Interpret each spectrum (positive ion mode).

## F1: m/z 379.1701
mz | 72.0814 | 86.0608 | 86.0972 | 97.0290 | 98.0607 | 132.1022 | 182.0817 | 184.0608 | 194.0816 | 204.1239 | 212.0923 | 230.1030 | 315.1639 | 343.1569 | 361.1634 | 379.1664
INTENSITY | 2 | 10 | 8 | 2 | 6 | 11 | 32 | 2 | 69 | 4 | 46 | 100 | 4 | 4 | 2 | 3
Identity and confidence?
By mass alone: 132.1022 C6H14NO2+, 98.0607 C5H8NO+, 86.0972 C5H12N+, 86.0608 C4H8NO+. Formula candidates: C15H27N2O9+ (score 0.50, explains 87%). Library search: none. Elutes at 232 s.

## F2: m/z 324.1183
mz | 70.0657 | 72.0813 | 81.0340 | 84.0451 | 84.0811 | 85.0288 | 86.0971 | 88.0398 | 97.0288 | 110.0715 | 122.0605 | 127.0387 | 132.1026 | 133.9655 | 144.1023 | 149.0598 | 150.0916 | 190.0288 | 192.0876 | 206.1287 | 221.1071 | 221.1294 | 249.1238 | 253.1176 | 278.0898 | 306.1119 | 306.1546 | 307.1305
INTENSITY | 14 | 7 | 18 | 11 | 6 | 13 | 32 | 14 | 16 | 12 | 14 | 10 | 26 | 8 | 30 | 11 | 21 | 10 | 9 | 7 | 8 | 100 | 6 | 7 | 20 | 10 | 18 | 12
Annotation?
Best ion formula, uncertain: C14H18N3O6+. Another ion of the same compound would help confirm this. Elutes at 232 s.

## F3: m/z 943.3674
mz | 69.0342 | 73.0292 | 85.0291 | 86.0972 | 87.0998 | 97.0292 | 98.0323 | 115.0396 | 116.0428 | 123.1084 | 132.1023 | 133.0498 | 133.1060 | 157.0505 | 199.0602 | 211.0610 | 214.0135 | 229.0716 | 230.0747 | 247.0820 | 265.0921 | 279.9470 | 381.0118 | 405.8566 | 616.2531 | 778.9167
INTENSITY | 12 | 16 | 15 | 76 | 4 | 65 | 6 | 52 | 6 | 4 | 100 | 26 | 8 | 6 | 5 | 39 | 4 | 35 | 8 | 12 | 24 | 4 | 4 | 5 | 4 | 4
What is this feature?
By mass alone: 132.1023 C6H14NO2+, 115.0396 C5H7O3+, 97.0292 C5H5O2+, 86.0972 C5H12N+, 73.0292 C3H5O2+. Often a marker: 86.0972 (leucine or isoleucine immonium); isomers are possible. No formula scored well. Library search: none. Elutes at 232 s.

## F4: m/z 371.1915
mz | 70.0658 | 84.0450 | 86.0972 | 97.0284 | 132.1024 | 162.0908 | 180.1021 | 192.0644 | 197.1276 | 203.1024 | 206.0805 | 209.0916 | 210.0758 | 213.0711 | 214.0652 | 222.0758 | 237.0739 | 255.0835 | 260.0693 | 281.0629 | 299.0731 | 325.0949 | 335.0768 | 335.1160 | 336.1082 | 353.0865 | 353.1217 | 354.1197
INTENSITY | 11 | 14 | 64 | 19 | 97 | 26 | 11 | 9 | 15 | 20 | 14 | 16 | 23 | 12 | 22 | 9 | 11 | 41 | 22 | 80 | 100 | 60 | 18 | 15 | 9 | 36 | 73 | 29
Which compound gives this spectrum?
By mass alone: 132.1024 C6H14NO2+, 97.0284 C5H5O2+, 86.0972 C5H12N+, 84.0450 C4H6NO+, 70.0658 C4H8N+. Often a marker: 86.0972 (leucine or isoleucine immonium); isomers are possible. No formula scored well. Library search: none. Elutes at 233 s.

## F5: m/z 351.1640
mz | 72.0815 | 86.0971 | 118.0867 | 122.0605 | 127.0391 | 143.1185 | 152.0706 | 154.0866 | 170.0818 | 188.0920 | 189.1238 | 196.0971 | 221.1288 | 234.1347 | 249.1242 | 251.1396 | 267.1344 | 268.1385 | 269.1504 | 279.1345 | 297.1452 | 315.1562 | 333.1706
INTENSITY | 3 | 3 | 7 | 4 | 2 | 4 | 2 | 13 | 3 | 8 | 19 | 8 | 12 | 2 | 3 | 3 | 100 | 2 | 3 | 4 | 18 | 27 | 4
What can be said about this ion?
By mass alone: 154.0866 C8H12NO2+, 118.0867 C5H12NO2+. No formula scored well. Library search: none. Elutes at 233 s.

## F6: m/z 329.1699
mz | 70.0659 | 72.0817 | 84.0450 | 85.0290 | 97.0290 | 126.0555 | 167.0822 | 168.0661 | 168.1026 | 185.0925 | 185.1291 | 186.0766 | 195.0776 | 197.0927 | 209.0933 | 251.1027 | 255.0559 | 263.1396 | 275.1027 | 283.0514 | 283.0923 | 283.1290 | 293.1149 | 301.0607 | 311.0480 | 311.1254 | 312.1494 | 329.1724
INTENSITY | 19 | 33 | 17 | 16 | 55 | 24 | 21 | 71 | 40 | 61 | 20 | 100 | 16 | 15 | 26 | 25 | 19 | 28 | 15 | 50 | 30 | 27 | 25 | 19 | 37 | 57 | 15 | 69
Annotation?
Losses from the precursor: C2H6O to 283.1290. By mass alone: 168.1026 C9H14NO2+, 168.0661 C8H10NO3+, 167.0822 C8H11N2O2+, 126.0555 C6H8NO2+, 97.0290 C5H5O2+. Formula candidates: C15H25N2O6+ (score 0.44, explains 57%). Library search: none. Elutes at 234 s.

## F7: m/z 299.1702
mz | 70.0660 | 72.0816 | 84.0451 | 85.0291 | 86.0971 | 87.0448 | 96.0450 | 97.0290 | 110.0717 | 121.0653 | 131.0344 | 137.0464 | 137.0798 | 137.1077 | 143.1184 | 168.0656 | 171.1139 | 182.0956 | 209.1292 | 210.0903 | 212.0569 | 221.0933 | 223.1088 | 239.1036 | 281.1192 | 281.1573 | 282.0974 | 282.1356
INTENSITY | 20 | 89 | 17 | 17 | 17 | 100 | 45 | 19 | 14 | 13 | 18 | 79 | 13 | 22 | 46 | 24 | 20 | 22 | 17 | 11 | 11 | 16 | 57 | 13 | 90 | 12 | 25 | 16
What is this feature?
By mass alone: 143.1184 C7H15N2O+, 137.1077 C8H13N2+, 137.0464 C5H5N4O+, 96.0450 C5H6NO+, 87.0448 C4H7O2+. No formula scored well. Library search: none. Elutes at 234 s.

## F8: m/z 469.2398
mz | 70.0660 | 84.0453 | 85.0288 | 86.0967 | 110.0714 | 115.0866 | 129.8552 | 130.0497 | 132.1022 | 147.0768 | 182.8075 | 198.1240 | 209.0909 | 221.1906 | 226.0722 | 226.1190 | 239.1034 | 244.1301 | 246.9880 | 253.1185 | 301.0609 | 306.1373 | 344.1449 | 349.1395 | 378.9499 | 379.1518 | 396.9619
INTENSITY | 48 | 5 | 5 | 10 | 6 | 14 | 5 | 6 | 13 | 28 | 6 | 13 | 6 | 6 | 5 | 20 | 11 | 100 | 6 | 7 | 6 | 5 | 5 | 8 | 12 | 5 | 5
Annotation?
Best ion formula, uncertain: C20H33N6O7+. Elutes at 234 s.
Possible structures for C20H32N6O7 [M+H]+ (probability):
- CC(NC(=O)C1CCCN1)C(=O)NCC(=O)N1CCCC1C(=O)NC(C)C(=O)NCC(=O)O, p=6%
- NC(=O)CCC(NC(=O)C1CCCN1C(=O)C(CCC(N)=O)NC(=O)C1CCCN1)C(=O)O (in silico), p=4%
- NC(=O)CCC(NC(=O)C1CCCN1)C(=O)NC(CCC(N)=O)C(=O)N1CCCC1C(=O)O (in silico), p=3%
- NC(=O)CCC(N)C(=O)N1CCCC1C(=O)N1CCCC1C(=O)NC(CCC(N)=O)C(=O)O (in silico), p=3%
- none of these, p=84%

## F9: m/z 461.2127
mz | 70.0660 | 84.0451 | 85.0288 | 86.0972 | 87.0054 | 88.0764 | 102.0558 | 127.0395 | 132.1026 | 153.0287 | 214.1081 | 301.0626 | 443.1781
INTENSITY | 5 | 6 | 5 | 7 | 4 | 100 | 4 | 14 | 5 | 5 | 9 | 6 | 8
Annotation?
By mass alone: 127.0395 C6H7O3+, 88.0764 C4H10NO+, 86.0972 C5H12N+, 85.0288 C4H5O2+, 84.0451 C4H6NO+. Formula candidates: C20H33N2O10+ (score 0.58, explains 71%). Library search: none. Elutes at 235 s.

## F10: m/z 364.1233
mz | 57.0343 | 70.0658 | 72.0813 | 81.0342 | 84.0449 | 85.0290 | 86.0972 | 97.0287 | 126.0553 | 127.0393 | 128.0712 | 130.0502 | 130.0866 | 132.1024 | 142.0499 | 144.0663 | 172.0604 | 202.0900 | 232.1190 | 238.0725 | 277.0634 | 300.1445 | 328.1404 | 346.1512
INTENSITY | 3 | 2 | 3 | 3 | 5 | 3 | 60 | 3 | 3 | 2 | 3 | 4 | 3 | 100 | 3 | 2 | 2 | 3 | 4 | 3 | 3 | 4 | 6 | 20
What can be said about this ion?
Best ion formula, uncertain: C14H22NO10+. Elutes at 235 s.

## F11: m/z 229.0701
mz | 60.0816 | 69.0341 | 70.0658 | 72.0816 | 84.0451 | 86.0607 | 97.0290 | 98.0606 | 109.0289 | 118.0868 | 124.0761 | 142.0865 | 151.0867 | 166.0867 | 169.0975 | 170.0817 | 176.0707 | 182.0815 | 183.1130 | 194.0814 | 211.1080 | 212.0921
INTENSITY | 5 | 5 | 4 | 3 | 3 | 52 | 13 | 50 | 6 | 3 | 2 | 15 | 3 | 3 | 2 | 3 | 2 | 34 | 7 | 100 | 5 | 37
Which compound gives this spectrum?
Losses from the precursor: C5H8O4 to 97.0290. By mass alone: 109.0289 C6H5O2+, 98.0606 C5H8NO+, 97.0290 C5H5O2+, 86.0607 C4H8NO+, 69.0341 C4H5O+. No formula scored well. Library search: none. Elutes at 235 s.

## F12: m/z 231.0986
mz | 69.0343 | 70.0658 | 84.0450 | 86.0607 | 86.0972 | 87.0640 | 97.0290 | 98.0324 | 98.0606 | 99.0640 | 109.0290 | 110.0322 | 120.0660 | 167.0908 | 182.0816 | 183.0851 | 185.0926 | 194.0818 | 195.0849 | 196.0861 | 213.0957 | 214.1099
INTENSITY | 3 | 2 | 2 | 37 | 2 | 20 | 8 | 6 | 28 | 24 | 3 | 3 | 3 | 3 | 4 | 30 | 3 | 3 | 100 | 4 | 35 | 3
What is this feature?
By mass alone: 98.0606 C5H8NO+, 97.0290 C5H5O2+, 86.0607 C4H8NO+. No formula scored well. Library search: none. Elutes at 236 s.

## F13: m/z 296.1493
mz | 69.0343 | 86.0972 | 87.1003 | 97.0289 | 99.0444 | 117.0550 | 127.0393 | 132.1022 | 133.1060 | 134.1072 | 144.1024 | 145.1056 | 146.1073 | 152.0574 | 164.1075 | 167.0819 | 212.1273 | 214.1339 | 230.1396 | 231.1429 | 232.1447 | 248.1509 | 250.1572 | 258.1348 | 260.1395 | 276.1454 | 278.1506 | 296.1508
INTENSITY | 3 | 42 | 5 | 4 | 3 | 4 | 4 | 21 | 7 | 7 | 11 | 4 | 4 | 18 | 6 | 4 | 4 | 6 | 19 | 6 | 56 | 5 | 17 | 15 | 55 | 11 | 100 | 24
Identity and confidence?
Losses from the precursor: HF to 276.1454. By mass alone: 164.1075 C10H14NO+, 144.1024 C7H14NO2+, 132.1022 C6H14NO2+, 86.0972 C5H12N+. Often a marker: 86.0972 (leucine or isoleucine immonium); isomers are possible. No formula scored well. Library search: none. Elutes at 240 s.

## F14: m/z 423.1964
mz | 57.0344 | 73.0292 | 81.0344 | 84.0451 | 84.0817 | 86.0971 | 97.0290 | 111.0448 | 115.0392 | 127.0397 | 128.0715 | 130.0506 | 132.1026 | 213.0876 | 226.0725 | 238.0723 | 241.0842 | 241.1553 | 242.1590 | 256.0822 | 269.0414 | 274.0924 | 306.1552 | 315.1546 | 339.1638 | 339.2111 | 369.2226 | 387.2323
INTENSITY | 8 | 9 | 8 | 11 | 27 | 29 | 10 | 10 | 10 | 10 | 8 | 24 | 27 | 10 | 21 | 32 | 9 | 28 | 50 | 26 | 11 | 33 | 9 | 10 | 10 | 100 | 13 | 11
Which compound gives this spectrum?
By mass alone: 132.1026 C6H14NO2+, 130.0506 C5H8NO3+, 97.0290 C5H5O2+, 86.0971 C5H12N+, 84.0451 C4H6NO+. Often a marker: 86.0971 (leucine or isoleucine immonium); isomers are possible. No formula scored well. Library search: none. Elutes at 241 s.

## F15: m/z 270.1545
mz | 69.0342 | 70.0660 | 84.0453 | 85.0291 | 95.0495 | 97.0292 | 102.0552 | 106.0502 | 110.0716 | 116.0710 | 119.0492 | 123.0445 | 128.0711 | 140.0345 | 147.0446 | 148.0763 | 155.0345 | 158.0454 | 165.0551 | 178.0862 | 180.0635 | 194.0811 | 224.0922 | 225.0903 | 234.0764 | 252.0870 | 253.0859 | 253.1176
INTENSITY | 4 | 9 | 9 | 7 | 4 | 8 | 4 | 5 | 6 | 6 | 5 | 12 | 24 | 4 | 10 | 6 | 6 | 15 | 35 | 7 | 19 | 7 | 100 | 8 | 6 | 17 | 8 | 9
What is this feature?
By mass alone: 128.0711 C6H10NO2+, 123.0445 C7H7O2+, 110.0716 C5H8N3+, 97.0292 C5H5O2+, 85.0291 C4H5O2+. No formula scored well. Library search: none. Elutes at 244 s.

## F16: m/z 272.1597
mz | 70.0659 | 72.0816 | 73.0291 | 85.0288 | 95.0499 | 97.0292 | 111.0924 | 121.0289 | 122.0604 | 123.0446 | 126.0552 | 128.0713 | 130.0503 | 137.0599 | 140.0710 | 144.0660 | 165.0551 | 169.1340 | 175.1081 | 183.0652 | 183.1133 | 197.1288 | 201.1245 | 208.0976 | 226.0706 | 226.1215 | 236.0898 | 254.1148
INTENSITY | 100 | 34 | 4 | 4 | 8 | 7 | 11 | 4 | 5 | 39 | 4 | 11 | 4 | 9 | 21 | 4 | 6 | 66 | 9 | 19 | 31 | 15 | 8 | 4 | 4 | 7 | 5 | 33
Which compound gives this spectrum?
Losses from the precursor: C2H5NO2 to 197.1288. By mass alone: 169.1340 C9H17N2O+, 140.0710 C7H10NO2+, 123.0446 C7H7O2+, 72.0816 C4H10N+, 70.0659 C4H8N+. Often a marker: 70.0659 (proline immonium); isomers are possible. No formula scored well. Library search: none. Elutes at 244 s.

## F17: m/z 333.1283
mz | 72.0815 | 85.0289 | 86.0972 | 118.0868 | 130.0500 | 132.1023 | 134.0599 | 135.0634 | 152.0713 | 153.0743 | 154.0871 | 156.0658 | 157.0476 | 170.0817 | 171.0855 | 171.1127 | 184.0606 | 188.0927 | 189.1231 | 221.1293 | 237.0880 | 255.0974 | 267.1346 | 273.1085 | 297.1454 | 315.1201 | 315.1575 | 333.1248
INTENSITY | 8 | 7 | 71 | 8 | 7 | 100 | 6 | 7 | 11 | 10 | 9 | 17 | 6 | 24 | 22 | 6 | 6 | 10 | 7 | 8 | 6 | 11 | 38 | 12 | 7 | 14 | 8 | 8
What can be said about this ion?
Losses from the precursor: H2O to 315.1201, C2H4O2 to 273.1085. Best ion formula, uncertain: C13H21N2O8+. Elutes at 246 s.

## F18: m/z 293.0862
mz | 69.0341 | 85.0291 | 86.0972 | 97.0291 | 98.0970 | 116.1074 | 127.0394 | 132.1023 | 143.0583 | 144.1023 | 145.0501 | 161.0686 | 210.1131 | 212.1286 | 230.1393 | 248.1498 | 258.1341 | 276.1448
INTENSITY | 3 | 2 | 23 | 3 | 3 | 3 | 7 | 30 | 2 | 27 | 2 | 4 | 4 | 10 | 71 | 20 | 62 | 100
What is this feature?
By mass alone: 127.0394 C6H7O3+, 86.0972 C5H12N+. Often a marker: 86.0972 (leucine or isoleucine immonium); isomers are possible. No formula scored well. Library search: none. Elutes at 248 s.

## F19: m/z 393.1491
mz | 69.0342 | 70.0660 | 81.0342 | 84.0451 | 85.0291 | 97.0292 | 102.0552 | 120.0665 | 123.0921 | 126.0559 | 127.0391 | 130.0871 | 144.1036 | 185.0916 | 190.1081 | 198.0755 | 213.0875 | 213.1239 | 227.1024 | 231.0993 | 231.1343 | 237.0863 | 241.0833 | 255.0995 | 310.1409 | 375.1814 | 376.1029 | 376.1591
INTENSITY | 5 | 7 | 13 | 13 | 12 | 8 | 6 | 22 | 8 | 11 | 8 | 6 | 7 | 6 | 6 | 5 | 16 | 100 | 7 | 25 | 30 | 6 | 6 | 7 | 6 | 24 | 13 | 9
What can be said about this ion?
Losses from the precursor: C6H12O6 to 213.0875. By mass alone: 126.0559 C6H8NO2+, 120.0665 C4H10NO3+, 85.0291 C4H5O2+, 84.0451 C4H6NO+, 81.0342 C5H5O+. No formula scored well. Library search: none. Elutes at 248 s.

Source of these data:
Source given for the study: cereal vinegar sediment (food)
MS platform: Q Exactive HF-X
Preparation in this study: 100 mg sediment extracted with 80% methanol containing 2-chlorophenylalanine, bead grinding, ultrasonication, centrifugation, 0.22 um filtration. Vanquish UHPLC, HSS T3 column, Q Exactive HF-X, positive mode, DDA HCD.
Extract: 80% methanol
Material: cereal vinegar sediment
Method: positive mode, HSS T3, Q Exactive HF-X
Dataset: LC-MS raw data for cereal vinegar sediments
